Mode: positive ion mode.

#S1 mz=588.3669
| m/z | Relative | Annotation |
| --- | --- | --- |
| 81.034 | 9497 | C5H5O+ |
| 123.044 | 950 | C7H7O2+ |
| 141.055 | 433 | C7H9O3+ |
| 197.081 | 10000 | C10H13O4+ |
| 294.315 | 1257 | C20H40N+ |
| 392.294 | 2441 |  |
Identity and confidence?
Best ion formula, uncertain: C30H55NO8P+. This ion alone may not settle the call. (p = 0.58). Observed at 7.2 min.

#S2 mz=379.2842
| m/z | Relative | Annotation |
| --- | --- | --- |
| 81.070 | 3015 | C6H9+ |
| 93.070 | 2832 | C7H9+ |
| 95.085 | 2910 | C7H11+ |
| 105.070 | 3271 | C8H9+ |
| 119.085 | 3589 | C9H11+ |
| 121.101 | 4353 | C9H13+ |
| 133.101 | 3257 | C10H13+ |
| 147.117 | 1647 | C11H15+ |
| 185.133 | 1677 | C14H17+ |
| 203.180 | 4124 | C15H23+ |
| 245.226 | 2681 | C18H29+ |
| 269.227 | 5156 | C20H29+ |
| 287.237 | 10000 | C20H31O+ (loss of C3H8O3) |
| 379.285 | 5405 | C23H39O4+ (precursor) |
Best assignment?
Ion C23H39O4+, likely [M+H]+ of C23H38O4; structure open. Class: Glycerolipids. (p = 0.97). Observed at 7.3 min.

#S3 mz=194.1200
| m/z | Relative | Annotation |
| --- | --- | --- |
| 58.066 | 1649 | C3H8N+ |
| 71.952 | 547 |  |
| 89.060 | 275 |  |
| 107.049 | 270 | C7H7O+ (loss of C4H9NO) |
| 111.968 | 423 |  |
| 112.967 | 1049 |  |
| 112.979 | 310 |  |
| 135.044 | 6440 | C8H7O2+ (loss of C3H9N) |
| 136.048 | 296 |  |
| 148.977 | 386 |  |
| 194.118 | 10000 | C11H16NO2+ (precursor) |
What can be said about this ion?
Ion C11H16NO2+, likely [M+H]+ of C11H15NO2; structure open. (p = 0.86). Observed at 7.5 min.
Chance of each structure for C11H15NO2 [M+H]+: 35% Butyl 4-aminobenzoate, CCCCOC(=O)c1ccc(N)cc1; 4% pentyl pyridine-4-carboxylate, CCCCCOC(=O)c1ccncc1; 61% other

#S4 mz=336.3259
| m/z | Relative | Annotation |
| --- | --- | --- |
| 55.055 | 2568 | C4H7+ |
| 57.070 | 2634 | C4H9+ |
| 67.055 | 4792 | C5H7+ |
| 69.070 | 7065 | C5H9+ |
| 81.070 | 8975 | C6H9+ |
| 83.086 | 7256 | C6H11+ |
| 95.085 | 10000 | C7H11+ |
| 97.101 | 6187 | C7H13+ |
| 109.101 | 5898 | C8H13+ |
| 123.117 | 4089 | C9H15+ |
| 135.117 | 3826 | C10H15+ |
| 301.289 | 5742 | C22H37+ (loss of H2O + NH3) |
| 319.300 | 7241 | C22H39O+ (loss of NH3) |
| 336.326 | 6084 | C22H42NO+ (precursor) |
Identity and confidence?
Tentatively the lipid FA 22:2 amide (C22H41NO, [M+H]+). (p = 0.61). Observed at 7.3 min.

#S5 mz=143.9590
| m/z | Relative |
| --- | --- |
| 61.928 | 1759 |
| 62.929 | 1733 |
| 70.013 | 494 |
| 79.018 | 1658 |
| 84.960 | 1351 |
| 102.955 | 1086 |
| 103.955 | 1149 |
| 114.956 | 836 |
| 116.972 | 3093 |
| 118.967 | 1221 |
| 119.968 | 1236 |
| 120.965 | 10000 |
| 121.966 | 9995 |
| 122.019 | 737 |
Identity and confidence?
Likely inorganic or metal-containing ion. (p = 0.80). Observed at 7.4 min.

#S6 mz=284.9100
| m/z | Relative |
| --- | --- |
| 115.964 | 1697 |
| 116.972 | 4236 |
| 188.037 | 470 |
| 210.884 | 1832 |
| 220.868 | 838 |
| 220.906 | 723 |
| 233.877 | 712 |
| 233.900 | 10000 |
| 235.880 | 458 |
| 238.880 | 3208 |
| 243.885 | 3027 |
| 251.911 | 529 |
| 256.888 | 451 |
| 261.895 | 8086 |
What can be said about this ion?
Likely inorganic or metal-containing ion. (p = 0.80). Observed at 7.4 min.

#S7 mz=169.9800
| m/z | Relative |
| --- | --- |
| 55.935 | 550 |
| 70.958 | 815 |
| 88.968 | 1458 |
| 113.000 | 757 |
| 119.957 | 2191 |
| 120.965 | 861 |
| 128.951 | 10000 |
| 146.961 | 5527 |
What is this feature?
Likely inorganic or metal-containing ion. (p = 0.80). Observed at 7.3 min.

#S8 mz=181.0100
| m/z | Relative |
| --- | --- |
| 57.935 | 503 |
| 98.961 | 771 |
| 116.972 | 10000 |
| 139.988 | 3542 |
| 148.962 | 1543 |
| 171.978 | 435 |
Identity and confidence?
Likely inorganic or metal-containing ion. (p = 0.80). Observed at 7.1 min.

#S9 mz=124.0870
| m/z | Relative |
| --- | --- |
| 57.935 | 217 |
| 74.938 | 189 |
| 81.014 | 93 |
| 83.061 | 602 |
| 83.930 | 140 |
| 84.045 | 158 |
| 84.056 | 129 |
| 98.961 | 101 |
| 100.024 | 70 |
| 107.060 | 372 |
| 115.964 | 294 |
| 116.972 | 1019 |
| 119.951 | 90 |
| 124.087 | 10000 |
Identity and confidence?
The ion is C6H10N3+. Observed at 7.3 min.

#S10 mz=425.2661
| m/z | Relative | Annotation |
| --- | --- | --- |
| 57.034 | 501 | C3H5O+ |
| 57.070 | 1825 | C4H9+ |
| 67.055 | 517 | C5H7+ |
| 71.086 | 1716 | C5H11+ |
| 85.029 | 7939 | C4H5O2+ |
| 85.101 | 1003 | C6H13+ |
| 95.086 | 803 | C7H11+ |
| 97.101 | 461 | C7H13+ |
| 109.101 | 707 | C8H13+ |
| 123.117 | 671 | C9H15+ |
| 169.923 | 444 |  |
| 179.928 | 478 |  |
| 291.735 | 493 |  |
| 425.267 | 10000 | C25H38NaO4+ (precursor) |
Annotation?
Tentatively the lipid MG 22:6 (C25H38O4, [M+Na]+). This ion alone may not settle the call. (p = 0.68). Observed at 7.3 min.

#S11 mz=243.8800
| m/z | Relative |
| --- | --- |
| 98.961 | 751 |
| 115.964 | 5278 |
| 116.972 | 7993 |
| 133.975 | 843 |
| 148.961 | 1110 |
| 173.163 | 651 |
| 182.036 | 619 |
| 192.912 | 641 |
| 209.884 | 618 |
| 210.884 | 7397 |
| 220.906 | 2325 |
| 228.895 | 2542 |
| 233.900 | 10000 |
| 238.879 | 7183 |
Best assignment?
Likely inorganic or metal-containing ion. (p = 0.80). Observed at 7.3 min.

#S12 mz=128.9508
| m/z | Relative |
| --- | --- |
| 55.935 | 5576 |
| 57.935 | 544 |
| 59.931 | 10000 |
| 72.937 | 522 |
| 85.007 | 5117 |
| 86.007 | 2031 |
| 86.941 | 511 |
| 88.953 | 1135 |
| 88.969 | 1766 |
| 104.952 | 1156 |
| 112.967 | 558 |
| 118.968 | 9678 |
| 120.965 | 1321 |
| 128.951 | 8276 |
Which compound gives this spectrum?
Likely inorganic or metal-containing ion. (p = 0.80). Observed at 7.1 min.

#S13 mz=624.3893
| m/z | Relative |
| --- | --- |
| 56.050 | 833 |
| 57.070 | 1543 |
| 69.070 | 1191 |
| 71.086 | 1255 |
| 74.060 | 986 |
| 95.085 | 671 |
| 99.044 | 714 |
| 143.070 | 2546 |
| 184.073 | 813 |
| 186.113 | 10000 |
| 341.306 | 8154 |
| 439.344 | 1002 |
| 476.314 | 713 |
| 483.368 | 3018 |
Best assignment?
Tentative formulas, best first: C37H54NO7+ (score 0.74, explains 92%); C30H59NO10P+ (score 0.12, explains 92%). If C37H54NO7+: fragment formulas: 439.344 C26H47O5+, 341.306 C21H41O3+, 186.113 C9H16NO3+, 143.070 C7H11O3+, 99.044 C5H7O2+, 95.085 C7H11+, 74.060 C3H8NO+, 71.086 C5H11+, 69.070 C5H9+, 57.070 C4H9+, 56.050 C3H6N+. Observed at 7.1 min.

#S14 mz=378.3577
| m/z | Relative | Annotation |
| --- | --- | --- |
| 89.060 | 10000 |  |
| 90.063 | 1002 |  |
| 96.911 | 721 |  |
| 116.883 | 650 |  |
| 133.086 | 5259 |  |
| 148.028 | 662 |  |
| 151.097 | 7271 | C6H15O4+ |
| 155.198 | 605 |  |
| 177.138 | 606 |  |
| 195.123 | 3547 |  |
| 229.209 | 725 |  |
| 375.957 | 707 |  |
What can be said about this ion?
Best ion formula, uncertain: C21H48NO4+. (p = 0.62). Observed at 7.5 min.
Chance of each structure for C21H44O4 [M+NH4]+: 47% 2-[2-(2-pentadecoxyethoxy)ethoxy]ethanol, CCCCCCCCCCCCCCCOCCOCCOCCO; 53% other

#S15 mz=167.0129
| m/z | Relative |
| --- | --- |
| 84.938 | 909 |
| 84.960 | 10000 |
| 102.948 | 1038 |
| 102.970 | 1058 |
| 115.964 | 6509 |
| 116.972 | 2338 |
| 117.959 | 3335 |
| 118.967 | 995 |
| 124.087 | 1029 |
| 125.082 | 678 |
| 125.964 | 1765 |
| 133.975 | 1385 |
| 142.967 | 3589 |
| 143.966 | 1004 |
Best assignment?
Likely inorganic or metal-containing ion. (p = 0.80). Observed at 7.2 min.

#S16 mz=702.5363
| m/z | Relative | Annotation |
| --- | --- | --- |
| 87.044 | 866 | C4H7O2+ |
| 89.060 | 10000 | C4H9O2+ |
| 133.086 | 6074 | C6H13O3+ |
| 177.112 | 1646 | C8H17O4+ |
| 503.306 | 437 | C22H47O12+ |
What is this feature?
Ion C35H76NO12+, likely [M+NH4]+ of C35H72O12; structure open. Class: Organooxygen compounds. (p = 0.87). Observed at 7.3 min.
Chance of each structure for C35H72O12 [M+NH4]+: 46% CCCCCCCCCCCCCOCCOCCOCCOCCOCCOCCOCCOCCOCCOCCOCCO; 4% CC(C)CCCCCCCCCCOCCOCCOCCOCCOCCOCCOCCOCCOCCOCCOCCO; 50% other

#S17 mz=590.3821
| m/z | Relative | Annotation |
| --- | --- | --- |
| 81.070 | 10000 | C6H9+ |
| 99.080 | 530 | C6H11O+ |
| 127.075 | 2430 | C7H11O2+ |
| 145.086 | 633 | C7H13O3+ |
| 201.112 | 8613 | C10H17O4+ |
| 292.300 | 654 | C20H38N+ |
| 390.278 | 1517 | C20H41NO4P+ |
Annotation?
Best ion formula, uncertain: C30H57NO8P+. Observed at 7.1 min.

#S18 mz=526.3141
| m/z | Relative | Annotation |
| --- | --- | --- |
| 57.070 | 1320 | C4H9+ |
| 60.045 | 965 | C2H6NO+ |
| 71.086 | 1350 | C5H11+ |
| 85.101 | 933 | C6H13+ |
| 88.039 | 6118 | C3H6NO2+ |
| 95.086 | 853 | C7H11+ |
| 98.984 | 1038 | H4O4P+ |
| 106.050 | 3621 | C3H8NO3+ |
| 109.101 | 698 | C8H13+ |
| 155.010 | 3457 | C3H8O5P+ |
| 341.305 | 10000 | C21H41O3+ |
| 342.309 | 1202 |  |
| 354.300 | 851 | C21H40NO3+ |
| 421.272 | 880 | C21H42O6P+ |
Which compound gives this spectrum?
Tentatively the lipid LPS 18:0 (C24H48NO9P, [M+H]+). (p = 0.70). Observed at 7.1 min.

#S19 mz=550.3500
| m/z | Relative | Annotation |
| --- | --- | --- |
| 57.034 | 766 | C3H5O+ |
| 85.029 | 7998 | C4H5O2+ |
| 159.065 | 10000 | C7H11O4+ |
| 294.315 | 2494 | C20H40N+ |
| 392.293 | 3706 | C20H43NO4P+ |
What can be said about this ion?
Tentatively the lipid PE O-22:2;O (C27H52NO8P, [M+H]+). (p = 0.84). Observed at 7.2 min.

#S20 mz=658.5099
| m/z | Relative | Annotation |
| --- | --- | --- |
| 87.044 | 621 | C4H7O2+ |
| 89.060 | 10000 | C4H9O2+ |
| 133.086 | 6104 | C6H13O3+ |
| 177.112 | 1324 | C8H17O4+ |
| 459.279 | 531 | C20H43O11+ |
What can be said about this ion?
Ion C33H72NO11+, likely [M+NH4]+ of C33H68O11; structure open. Class: Organooxygen compounds. (p = 0.78). Observed at 7.3 min.
Chance of each structure for C33H68O11 [M+NH4]+: 23% C13-Alcohol-10-ethoxylate, CCCCCCCCCCCCCOCCOCCOCCOCCOCCOCCOCCOCCOCCOCCO; 20% CCCCCCCCCCCC(C)OCCOCCOCCOCCOCCOCCOCCOCCOCCOCCO; 5% CC(C)CCCCCCCCCCOCCOCCOCCOCCOCCOCCOCCOCCOCCOCCO; 52% other

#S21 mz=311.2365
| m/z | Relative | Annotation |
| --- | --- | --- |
| 157.101 | 551 | C12H13+ |
| 159.080 | 700 | C11H11O+ |
| 159.117 | 523 | C12H15+ |
| 169.101 | 762 | C13H13+ |
| 171.117 | 828 | C13H15+ |
| 185.133 | 560 | C14H17+ |
| 199.148 | 511 | C15H19+ |
| 211.148 | 693 | C16H19+ |
| 213.164 | 795 | C16H21+ (loss of C6H10O) |
| 225.164 | 528 | C17H21+ (loss of C5H10O) |
| 227.180 | 999 | C17H23+ (loss of C5H8O) |
| 237.164 | 647 | C18H21+ (loss of C4H10O) |
| 293.226 | 3560 | C22H29+ (loss of H2O) |
| 311.237 | 10000 | C22H31O+ (precursor) |
Which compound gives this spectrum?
Tentatively the lipid FA 22:6 (C22H32O2, [M+H-H2O]+). (p = 0.62). Observed at 7.3 min.

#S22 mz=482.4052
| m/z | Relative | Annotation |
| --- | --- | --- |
| 89.060 | 10000 |  |
| 133.086 | 5488 |  |
| 177.112 | 1522 |  |
| 283.175 | 4141 | C12H27O7+ |
What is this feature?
Ion C25H56NO7+, likely [M+NH4]+ of C25H52O7; structure open. Class: Organooxygen compounds. (p = 0.89). Observed at 7.4 min.
Chance of each structure for C25H52O7 [M+NH4]+: 27% CCCCCCCCCCCCCOCCOCCOCCOCCOCCOCCO; 8% CCCCCCCCCCCC(C)OCCOCCOCCOCCOCCOCCO (in silico); 65% other

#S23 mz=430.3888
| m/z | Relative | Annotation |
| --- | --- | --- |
| 85.029 | 1255 | C4H5O2+ |
| 311.294 | 10000 | C20H39O2+ |
| 312.298 | 1185 |  |
| 430.389 | 2086 | C25H52NO4+ (precursor) |
Annotation?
Best ion formula, uncertain: C25H52NO4+. (p = 0.87). Observed at 7.3 min.
Chance of each structure for C25H52NO4 [M]+: 45% bis(2-hydroxyethyl)-methyl-(2-octadecanoyloxyethyl)azanium, CCCCCCCCCCCCCCCCCC(=O)OCC[N+](C)(CCO)CCO; 55% other

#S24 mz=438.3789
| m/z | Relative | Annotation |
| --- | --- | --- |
| 89.060 | 10000 |  |
| 133.086 | 6675 |  |
| 151.097 | 517 | C6H15O4+ |
| 177.112 | 1005 |  |
| 195.123 | 443 | C8H19O5+ |
| 239.149 | 5859 | C10H23O6+ |
What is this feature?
Ion C23H52NO6+, likely [M+NH4]+ of C23H48O6; structure open. Class: Organooxygen compounds. (p = 0.89). Observed at 7.4 min.
Chance of each structure for C23H48O6 [M+NH4]+: 20% 2-[2-[2-[2-(2-tridecoxyethoxy)ethoxy]ethoxy]ethoxy]ethanol, CCCCCCCCCCCCCOCCOCCOCCOCCOCCO; 11% CCCCCCCCCCCC(C)OCCOCCOCCOCCOCCO (in silico); 69% other

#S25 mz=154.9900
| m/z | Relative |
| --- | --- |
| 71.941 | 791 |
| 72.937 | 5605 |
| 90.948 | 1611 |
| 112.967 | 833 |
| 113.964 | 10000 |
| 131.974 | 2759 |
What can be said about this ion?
Likely inorganic or metal-containing ion. (p = 0.80). Observed at 7.3 min.

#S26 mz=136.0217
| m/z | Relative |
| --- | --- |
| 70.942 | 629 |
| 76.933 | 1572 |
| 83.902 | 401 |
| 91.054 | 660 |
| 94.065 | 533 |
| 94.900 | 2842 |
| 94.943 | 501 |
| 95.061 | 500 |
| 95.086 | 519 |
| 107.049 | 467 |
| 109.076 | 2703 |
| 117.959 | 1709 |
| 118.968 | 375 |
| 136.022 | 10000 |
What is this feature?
Likely inorganic or metal-containing ion. This scan alone may not settle the call. (p = 0.78). Observed at 7.2 min.

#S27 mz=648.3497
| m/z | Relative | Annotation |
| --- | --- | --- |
| 57.070 | 1213 | C4H9+ |
| 71.086 | 930 | C5H11+ |
| 81.034 | 10000 | C5H5O+ |
| 81.070 | 593 | C6H9+ |
| 95.085 | 879 | C7H11+ |
| 184.073 | 1094 | C5H15NO4P+ |
| 205.177 | 576 |  |
| 242.919 | 629 |  |
| 295.294 | 510 |  |
| 318.732 | 558 |  |
| 461.880 | 570 |  |
| 463.343 | 5752 | C28H47O5+ |
| 464.350 | 685 | C24H51NO5P+ |
| 617.402 | 557 |  |
What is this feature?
Best ion formula, uncertain: C31H55NO11P+. (p = 0.54). Observed at 7.3 min.

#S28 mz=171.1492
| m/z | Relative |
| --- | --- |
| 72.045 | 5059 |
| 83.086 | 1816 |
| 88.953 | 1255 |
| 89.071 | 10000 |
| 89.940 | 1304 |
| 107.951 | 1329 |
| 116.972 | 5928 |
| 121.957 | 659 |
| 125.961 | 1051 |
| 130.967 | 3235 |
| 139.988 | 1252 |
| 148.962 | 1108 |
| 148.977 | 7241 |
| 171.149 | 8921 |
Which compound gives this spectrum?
Tentatively 3-Cyclohexyl-1,1-dimethylurea, CN(C)C(=O)NC1CCCCC1 or a related isomer (C9H18N2O, [M+H]+). Observed at 7.1 min.

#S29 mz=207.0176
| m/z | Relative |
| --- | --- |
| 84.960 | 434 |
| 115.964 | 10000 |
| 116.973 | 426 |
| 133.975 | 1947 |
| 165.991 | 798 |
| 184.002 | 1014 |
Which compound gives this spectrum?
Likely inorganic or metal-containing ion. (p = 0.80). Observed at 7.3 min.

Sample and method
Species: Mus musculus
Instrument: Q Exactive
Preparation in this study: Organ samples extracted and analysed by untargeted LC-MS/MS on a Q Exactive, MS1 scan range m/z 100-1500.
Material: brain
Sex: female
Dataset: ABX 3D Mouse Plates 22-28
Accession: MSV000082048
